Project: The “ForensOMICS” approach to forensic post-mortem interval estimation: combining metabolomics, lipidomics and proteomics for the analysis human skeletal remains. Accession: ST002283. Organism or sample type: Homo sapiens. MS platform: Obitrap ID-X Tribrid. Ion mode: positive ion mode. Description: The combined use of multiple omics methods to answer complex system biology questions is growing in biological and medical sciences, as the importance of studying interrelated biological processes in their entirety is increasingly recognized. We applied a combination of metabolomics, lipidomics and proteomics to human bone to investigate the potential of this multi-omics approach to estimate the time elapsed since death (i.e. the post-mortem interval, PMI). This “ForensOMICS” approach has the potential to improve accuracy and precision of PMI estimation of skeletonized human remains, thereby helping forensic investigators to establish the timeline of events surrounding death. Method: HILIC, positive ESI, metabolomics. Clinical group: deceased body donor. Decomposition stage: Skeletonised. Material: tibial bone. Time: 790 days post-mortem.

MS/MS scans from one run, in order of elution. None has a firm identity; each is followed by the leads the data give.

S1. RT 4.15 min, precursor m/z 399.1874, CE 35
340.2055 28; 296.2952 37; 267.1678 35; 266.1839 31 C14H24N3O2+; 265.7324 26; 227.1022 38 C10H15N2O4+; 199.1060 32 C9H15N2O3+; 173.0914 100 C7H13N2O3+; 128.0699 98 C6H10NO2+; 116.0700 77 C5H10NO2+; 88.9864 26 C2HO4+
ID: C17H27N4O7+; most likely C17H26N4O7 as [M+H]+. No structure assigned. (p = 0.78)

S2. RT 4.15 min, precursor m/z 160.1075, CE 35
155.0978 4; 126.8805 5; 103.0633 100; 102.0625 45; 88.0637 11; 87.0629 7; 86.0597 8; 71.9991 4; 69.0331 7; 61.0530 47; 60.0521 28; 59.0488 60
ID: C6H14N3O2+; most likely C6H13N3O2 as [M+H]+. No structure assigned.

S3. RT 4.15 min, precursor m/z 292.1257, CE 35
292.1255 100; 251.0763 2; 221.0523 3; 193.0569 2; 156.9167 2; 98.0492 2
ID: Best ion formula, uncertain: C12H19N3NaO4+.

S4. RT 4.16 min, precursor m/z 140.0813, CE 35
140.0812 22 precursor; 112.0864 8 C5H10N3+ (CO lost); 70.0647 100 C4H8N+ (C2H2N2O lost)
ID: C6H10N3O+; most likely C6H9N3O as [M+H]+. No structure assigned. (p = 0.71)

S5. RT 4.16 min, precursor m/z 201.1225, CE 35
201.1227 6 precursor; 70.0647 100 C4H8N+
ID: C9H17N2O3+; most likely C9H16N2O3 as [M+H]+. No structure assigned. Likely class: Carboxylic acids and derivatives. (p = 0.72).
Possible structures for C9H16N2O3 [M+H]+ (probability): ethyl 2-(pyrrolidine-2-carbonylamino)acetate, CCOC(=O)CNC(=O)C1CCCN1 (in silico): 0.10; COC(=O)C(C)NC(=O)C1CCCN1 (in silico): 0.03; none of these: 0.87

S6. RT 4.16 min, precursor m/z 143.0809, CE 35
124.0420 55; 101.0592 92 C5H9O2+ (CH2N2 lost); 59.0488 100 C3H7O+ (C3H4N2O lost); 57.9055 52
ID: C6H11N2O2+; most likely C6H10N2O2 as [M+H]+. No structure assigned. (p = 0.82)

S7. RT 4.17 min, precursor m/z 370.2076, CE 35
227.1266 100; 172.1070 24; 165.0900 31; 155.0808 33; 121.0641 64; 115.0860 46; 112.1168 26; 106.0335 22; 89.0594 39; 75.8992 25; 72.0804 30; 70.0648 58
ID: No formula scored well. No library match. The spectrum may be mixed.

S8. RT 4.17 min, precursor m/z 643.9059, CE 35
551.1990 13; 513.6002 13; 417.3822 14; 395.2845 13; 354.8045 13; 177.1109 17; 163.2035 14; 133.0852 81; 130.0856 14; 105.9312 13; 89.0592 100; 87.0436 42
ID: No formula scored well. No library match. The spectrum may be mixed.

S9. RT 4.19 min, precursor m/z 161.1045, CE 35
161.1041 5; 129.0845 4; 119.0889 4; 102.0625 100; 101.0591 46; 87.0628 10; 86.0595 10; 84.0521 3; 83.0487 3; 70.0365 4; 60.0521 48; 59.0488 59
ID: No formula scored well. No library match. The spectrum may be mixed.

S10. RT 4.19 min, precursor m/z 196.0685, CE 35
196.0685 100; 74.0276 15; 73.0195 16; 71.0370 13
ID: Best ion formula, uncertain: C6H11N3NaO3+. Another ion of the same compound would help confirm this.

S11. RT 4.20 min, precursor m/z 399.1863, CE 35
296.2921 49; 174.0977 36; 173.0911 48 C7H13N2O3+; 128.0700 100 C6H10NO2+; 116.0699 37 C5H10NO2+; 70.0649 35 C4H8N+
ID: C17H27N4O7+; most likely C17H26N4O7 as [M+H]+. No structure assigned. Likely class: Polypeptides. (p = 0.78)

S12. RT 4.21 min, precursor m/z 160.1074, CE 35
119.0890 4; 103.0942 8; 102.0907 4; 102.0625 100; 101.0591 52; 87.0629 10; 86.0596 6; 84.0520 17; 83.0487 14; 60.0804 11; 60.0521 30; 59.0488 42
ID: C6H14N3O2+; most likely C6H13N3O2 as [M+H]+. No structure assigned. Some main peaks are unassigned, so the spectrum may be mixed.

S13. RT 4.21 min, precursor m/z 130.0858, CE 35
130.0856 8 precursor; 88.1116 100; 86.0960 4 C5H12N+ (CO2 lost); 74.0960 12 C4H12N+ (C2O2 lost); 70.0647 67 C4H8N+ (C2H4O2 lost); 57.0695 22 C4H9+ (C2H3NO2 lost)
ID: C6H12NO2+; most likely C6H11NO2 as [M+H]+. No structure assigned. (p = 0.95) The spectrum may be mixed.

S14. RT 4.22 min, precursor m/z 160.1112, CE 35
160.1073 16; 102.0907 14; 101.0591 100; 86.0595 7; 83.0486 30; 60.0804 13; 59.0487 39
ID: No formula scored well. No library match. The spectrum may be mixed.

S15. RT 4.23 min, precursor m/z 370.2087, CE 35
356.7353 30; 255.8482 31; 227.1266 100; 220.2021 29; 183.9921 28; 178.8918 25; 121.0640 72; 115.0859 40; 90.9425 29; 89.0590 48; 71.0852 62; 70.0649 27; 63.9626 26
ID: No formula scored well. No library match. The spectrum may be mixed.

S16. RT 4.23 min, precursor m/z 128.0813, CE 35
128.0812 100 precursor; 108.8877 21; 91.1179 19; 86.0594 33 C4H8NO+ (CH2N2 lost); 57.0444 50 C2H5N2+ (C3H5NO lost)
ID: C5H10N3O+; most likely C5H9N3O as [M+H]+. No structure assigned. (p = 0.88)

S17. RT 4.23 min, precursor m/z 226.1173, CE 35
209.0914 44 C10H13N2O3+ (NH3 lost); 181.0963 100 C9H13N2O2+ (CH3NO lost); 178.0515 30; 116.0949 24; 84.0367 24; 83.0184 30; 68.0490 33 C4H6N+
ID: Best ion formula, uncertain: C10H16N3O3+. (p = 0.52) The spectrum may be mixed.

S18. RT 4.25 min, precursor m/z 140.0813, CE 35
140.0812 17 precursor; 112.0862 6 C5H10N3+ (CO lost); 70.0647 100 C4H8N+ (C2H2N2O lost)
ID: C6H10N3O+; most likely C6H9N3O as [M+H]+. No structure assigned. (p = 0.71)

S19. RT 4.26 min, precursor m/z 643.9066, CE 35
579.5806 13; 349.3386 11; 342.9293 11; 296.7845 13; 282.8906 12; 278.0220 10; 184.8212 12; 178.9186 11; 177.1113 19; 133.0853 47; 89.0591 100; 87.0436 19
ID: No formula scored well. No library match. The spectrum may be mixed.

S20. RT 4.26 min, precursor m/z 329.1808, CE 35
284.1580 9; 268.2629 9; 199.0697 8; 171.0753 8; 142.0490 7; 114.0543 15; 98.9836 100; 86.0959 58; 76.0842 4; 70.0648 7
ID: Best ion formula, uncertain: C14H25N4O5+. Another ion of the same compound would help confirm this. Some main peaks are unassigned, so the spectrum may be mixed. The spectrum may be mixed.

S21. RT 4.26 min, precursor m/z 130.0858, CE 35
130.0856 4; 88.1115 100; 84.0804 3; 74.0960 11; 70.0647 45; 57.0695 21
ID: C6H12NO2+; most likely C6H11NO2 as [M+H]+. No structure assigned. The spectrum may be mixed.

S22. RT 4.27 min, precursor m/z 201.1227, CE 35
201.1225 5 precursor; 95.8770 4; 70.0647 100 C4H8N+; 59.0600 8 C2H7N2+
ID: C9H17N2O3+; most likely C9H16N2O3 as [M+H]+. No structure assigned. (p = 0.72).
Possible structures for C9H16N2O3 [M+H]+ (probability): ethyl 2-(pyrrolidine-2-carbonylamino)acetate, CCOC(=O)CNC(=O)C1CCCN1 (in silico): 0.10; COC(=O)C(C)NC(=O)C1CCCN1 (in silico): 0.03; none of these: 0.87

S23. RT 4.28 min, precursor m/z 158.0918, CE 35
158.0917 28 precursor; 99.0797 12; 99.0435 5 C5H7O2+ (CH5N3 lost); 98.0958 5; 84.0551 100 C3H6N3+ (C3H6O2 lost); 67.0753 4
ID: C6H12N3O2+; most likely C6H11N3O2 as [M+H]+. No structure assigned. (p = 0.88)

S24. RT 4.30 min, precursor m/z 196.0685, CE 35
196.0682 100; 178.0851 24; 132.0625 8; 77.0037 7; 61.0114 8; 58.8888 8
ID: Composition C6H11N3NaO3+; not identified further. Another ion of the same compound would help confirm this.

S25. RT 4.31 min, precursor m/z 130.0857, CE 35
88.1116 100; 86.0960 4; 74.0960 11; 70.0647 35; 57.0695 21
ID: C6H12NO2+; most likely C6H11NO2 as [M+H]+. No structure assigned. The spectrum may be mixed.

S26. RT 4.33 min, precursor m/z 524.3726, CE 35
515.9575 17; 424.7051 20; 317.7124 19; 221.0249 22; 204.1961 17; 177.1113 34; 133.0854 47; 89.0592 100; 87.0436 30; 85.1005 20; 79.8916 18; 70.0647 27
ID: No formula scored well. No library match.

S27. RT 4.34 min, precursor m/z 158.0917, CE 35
158.0907 18 precursor; 84.0552 100 C3H6N3+ (C3H6O2 lost); 69.1011 8; 58.0647 12 C3H8N+; 53.9098 8
ID: C6H12N3O2+; most likely C6H11N3O2 as [M+H]+. No structure assigned. (p = 0.76) The spectrum may be mixed.
Possible structures for C6H11N3O2 [M+H]+ (probability): ethyl 5-amino-4,5-dihydro-1H-imidazole-4-carboxylate, CCOC(=O)C1N=CNC1N: 0.07; 2-amino-4-ethoxy-3-methyl-4H-imidazol-5-one, CCOC1C(=O)N=C(N)N1C: 0.04; none of these: 0.89

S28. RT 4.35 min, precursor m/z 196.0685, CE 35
196.0683 100 precursor; 181.1973 13; 178.0852 15; 140.0335 24 C6H6NO3+ (H5N2Na lost); 93.8644 15; 89.0595 21 C4H9O2+; 83.0502 13; 68.0621 14
ID: Best ion formula, uncertain: C6H11N3NaO3+. Another ion of the same compound would help confirm this. (p = 0.89)

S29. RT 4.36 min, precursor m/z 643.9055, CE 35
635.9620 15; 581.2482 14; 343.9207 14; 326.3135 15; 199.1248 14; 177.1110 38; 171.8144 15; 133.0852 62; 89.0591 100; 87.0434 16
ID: No formula scored well. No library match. The spectrum may be mixed.
